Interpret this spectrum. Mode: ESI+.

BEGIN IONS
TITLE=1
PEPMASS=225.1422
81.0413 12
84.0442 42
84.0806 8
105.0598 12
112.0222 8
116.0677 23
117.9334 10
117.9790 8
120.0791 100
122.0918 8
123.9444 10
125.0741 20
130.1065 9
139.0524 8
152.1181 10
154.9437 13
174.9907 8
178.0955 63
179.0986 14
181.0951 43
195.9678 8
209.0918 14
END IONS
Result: Fragments with one fitting formula: 84.0806 C5H10N+. RT 84 s.

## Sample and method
Instrument: maXis
Preparation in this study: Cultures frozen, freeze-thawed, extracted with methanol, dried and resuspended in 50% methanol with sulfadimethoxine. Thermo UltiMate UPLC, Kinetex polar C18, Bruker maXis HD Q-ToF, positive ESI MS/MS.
Time: 72 h anaerobic incubation
Medium: fecal culture medium with bile salts
Run type: medium control
Method: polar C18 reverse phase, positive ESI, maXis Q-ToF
Strain: Propionibacterium acnes HL067PA1
Extract: methanol
Title: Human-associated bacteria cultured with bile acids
